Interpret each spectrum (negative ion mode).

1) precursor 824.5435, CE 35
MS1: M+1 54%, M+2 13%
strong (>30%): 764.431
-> Best ion formula, uncertain: C45H79NO10P-. This scan alone may not settle the call. Much of the strong signal is not assigned to this ion. Observed at 78.5 min.

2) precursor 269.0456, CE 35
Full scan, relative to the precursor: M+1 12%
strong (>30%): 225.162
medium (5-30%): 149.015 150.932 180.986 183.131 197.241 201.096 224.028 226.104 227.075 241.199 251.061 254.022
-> Best ion formula, uncertain: C15H9O5-. Possibly formed in the source. Much of the strong signal is not assigned to this ion. Observed at 78.5 min.

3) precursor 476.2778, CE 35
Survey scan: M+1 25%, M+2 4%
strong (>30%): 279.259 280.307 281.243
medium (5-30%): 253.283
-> Best ion formula, uncertain: C23H43NO7P-. Observed at 78.5 min.

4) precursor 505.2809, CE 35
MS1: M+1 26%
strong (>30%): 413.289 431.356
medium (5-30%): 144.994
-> Composition C28H41O8-; not identified further. This scan alone may not settle the call. Much of the strong signal is not assigned to this ion. Observed at 78.5 min.

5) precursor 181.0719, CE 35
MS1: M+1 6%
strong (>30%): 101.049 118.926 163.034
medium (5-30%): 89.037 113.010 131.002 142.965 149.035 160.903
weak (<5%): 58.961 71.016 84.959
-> Best ion formula, uncertain: C6H13O6-. Much of the strong signal is not assigned to this ion. Observed at 78.6 min.

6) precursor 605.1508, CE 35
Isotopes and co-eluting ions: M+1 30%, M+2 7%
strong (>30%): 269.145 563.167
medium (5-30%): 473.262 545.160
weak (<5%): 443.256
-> Best ion formula, uncertain: C28H29O15-. This scan alone may not settle the call. Much of the strong signal is not assigned to this ion. Observed at 78.6 min.

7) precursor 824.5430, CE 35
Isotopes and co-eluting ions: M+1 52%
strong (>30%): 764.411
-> Best ion formula, uncertain: C45H79NO10P-. This scan alone may not settle the call. Much of the strong signal is not assigned to this ion. Observed at 78.6 min.

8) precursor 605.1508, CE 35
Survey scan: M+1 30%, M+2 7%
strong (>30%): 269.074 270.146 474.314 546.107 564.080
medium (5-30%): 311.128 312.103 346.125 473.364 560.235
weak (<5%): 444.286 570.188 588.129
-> Best ion formula, uncertain: C28H29O15-. This scan alone may not settle the call. Much of the strong signal is not assigned to this ion. Observed at 78.7 min.

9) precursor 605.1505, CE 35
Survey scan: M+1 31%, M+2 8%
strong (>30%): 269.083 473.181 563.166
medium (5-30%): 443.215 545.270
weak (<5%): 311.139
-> Best ion formula, uncertain: C28H29O15-. This scan alone may not settle the call. Confidence 0.81. Observed at 78.7 min.
Structure candidates for C28H30O15 [M-H]-, most likely first: CC(=O)OC1C(Oc2cc(O)c3c(=O)cc(-c4ccc(O)cc4)oc3c2)OC(COC2OCC(O)(CO)C2O)C(O)C1O: 4%; 6''-Acetylapiin, CC(=O)OCC1OC(Oc2cc(O)c3c(=O)cc(-c4ccc(O)cc4)oc3c2)C(OC2OCC(O)(CO)C2O)C(O)C1O: 4%; CC(=O)OCC1OC(Oc2cc3c(c(O)c2C)C(=O)c2ccc(O)cc2C3=O)C(OC2OCC(O)C(O)C2O)C(O)C1O: 4%; something else: 88%
Annotated peaks: m/z 269.083 C16H13O4-; m/z 473.181 C25H29O9-

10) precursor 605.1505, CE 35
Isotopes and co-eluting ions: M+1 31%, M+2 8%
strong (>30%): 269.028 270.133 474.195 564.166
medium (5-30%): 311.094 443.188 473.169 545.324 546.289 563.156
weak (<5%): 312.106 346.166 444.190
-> Best ion formula, uncertain: C28H29O15-. This scan alone may not settle the call. Much of the strong signal is not assigned to this ion. Observed at 78.7 min.

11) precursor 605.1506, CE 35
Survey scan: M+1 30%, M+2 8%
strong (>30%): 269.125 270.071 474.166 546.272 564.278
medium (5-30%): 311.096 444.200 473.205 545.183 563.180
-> Best ion formula, uncertain: C28H29O15-. This scan alone may not settle the call. Much of the strong signal is not assigned to this ion. Observed at 78.8 min.

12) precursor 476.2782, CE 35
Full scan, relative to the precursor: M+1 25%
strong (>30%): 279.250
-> Best ion formula, uncertain: C23H43NO7P-. This scan alone may not settle the call. Observed at 78.8 min.

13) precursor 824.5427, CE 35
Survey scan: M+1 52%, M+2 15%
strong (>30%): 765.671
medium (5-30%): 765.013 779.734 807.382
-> Best ion formula, uncertain: C45H79NO10P-. This scan alone may not settle the call. Much of the strong signal is not assigned to this ion. Observed at 78.9 min.

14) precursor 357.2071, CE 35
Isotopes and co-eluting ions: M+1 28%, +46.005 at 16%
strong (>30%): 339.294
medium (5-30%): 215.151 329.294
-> Best ion formula, uncertain: C22H29O4-. This scan alone may not settle the call. Much of the strong signal is not assigned to this ion. Observed at 78.9 min.

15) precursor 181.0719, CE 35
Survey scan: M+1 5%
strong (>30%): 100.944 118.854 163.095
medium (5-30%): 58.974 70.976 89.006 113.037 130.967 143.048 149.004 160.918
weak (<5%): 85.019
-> Best ion formula, uncertain: C6H13O6-. This scan alone may not settle the call. Much of the strong signal is not assigned to this ion. Observed at 79.0 min.

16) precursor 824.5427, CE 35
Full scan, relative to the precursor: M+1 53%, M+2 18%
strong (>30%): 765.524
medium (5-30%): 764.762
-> Best ion formula, uncertain: C45H79NO10P-. This scan alone may not settle the call. Observed at 79.0 min.

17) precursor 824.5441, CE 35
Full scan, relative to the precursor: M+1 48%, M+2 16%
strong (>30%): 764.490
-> Likely formula C44H78NO8P ([M+HCOO]-, ion C45H79NO10P-). Class: Glycerophospholipids. Confidence 0.72. Observed at 79.0 min.
Annotated peaks: m/z 764.490 C42H71NO9P-

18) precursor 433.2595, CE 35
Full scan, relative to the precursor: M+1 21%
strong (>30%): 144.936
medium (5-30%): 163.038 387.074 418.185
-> Best ion formula, uncertain: C25H37O6-. This scan alone may not settle the call. Much of the strong signal is not assigned to this ion. Observed at 79.0 min.

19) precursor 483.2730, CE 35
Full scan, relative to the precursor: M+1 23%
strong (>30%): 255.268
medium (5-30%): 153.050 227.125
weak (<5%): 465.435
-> Best ion formula, uncertain: C22H44O9P-. This scan alone may not settle the call. Observed at 79.0 min.

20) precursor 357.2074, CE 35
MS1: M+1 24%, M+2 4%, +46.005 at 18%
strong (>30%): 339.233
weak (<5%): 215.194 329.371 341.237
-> Best ion formula, uncertain: C22H29O4-. This scan alone may not settle the call. Much of the strong signal is not assigned to this ion. Observed at 79.0 min.

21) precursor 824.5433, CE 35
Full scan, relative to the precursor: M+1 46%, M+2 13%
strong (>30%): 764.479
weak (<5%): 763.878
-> Best ion formula, uncertain: C45H79NO10P-. This scan alone may not settle the call. Much of the strong signal is not assigned to this ion. Observed at 79.1 min.

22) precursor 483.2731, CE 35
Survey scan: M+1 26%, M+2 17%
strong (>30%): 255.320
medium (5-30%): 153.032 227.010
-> Best ion formula, uncertain: C22H44O9P-. This scan alone may not settle the call. Much of the strong signal is not assigned to this ion. Observed at 79.1 min.

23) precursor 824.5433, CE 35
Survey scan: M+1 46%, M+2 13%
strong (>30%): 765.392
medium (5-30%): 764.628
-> Best ion formula, uncertain: C45H79NO10P-. Much of the strong signal is not assigned to this ion. Observed at 79.1 min.

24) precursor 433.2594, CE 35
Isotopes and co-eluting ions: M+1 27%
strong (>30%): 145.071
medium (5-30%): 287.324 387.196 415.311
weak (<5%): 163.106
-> Best ion formula, uncertain: C25H37O6-. This scan alone may not settle the call. Observed at 79.2 min.

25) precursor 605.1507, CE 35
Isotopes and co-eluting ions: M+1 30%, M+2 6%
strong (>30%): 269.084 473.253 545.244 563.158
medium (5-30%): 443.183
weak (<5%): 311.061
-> Best ion formula, uncertain: C28H29O15-. This scan alone may not settle the call. Much of the strong signal is not assigned to this ion. Observed at 79.2 min.

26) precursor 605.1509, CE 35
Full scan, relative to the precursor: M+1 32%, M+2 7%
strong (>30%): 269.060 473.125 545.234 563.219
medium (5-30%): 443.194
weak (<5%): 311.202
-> Best ion formula, uncertain: C28H29O15-. This scan alone may not settle the call. Confidence 0.79. Observed at 79.3 min.
Annotated peaks: m/z 473.125 C27H21O8-

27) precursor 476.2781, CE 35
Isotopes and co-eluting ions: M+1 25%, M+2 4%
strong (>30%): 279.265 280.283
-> Best ion formula, uncertain: C23H43NO7P-. This scan alone may not settle the call. Observed at 79.5 min.

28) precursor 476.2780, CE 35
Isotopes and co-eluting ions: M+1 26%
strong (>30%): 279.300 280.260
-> Best ion formula, uncertain: C23H43NO7P-. This scan alone may not settle the call. Observed at 79.6 min.

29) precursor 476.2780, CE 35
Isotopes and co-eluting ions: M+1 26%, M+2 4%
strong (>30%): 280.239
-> Best ion formula, uncertain: C23H43NO7P-. This scan alone may not settle the call. Observed at 79.6 min.

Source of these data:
Listed for the study as a whole: Petroselinum crispum, blank sample
Acquired on: LTQ-FT (Thermo Fisher Scientific)
This injection: treatment: greenhouse grown; tissue: shoot; organism: Petroselinum crispum; cultivar: Paramount
Data set: LC-MS analysis of parsley
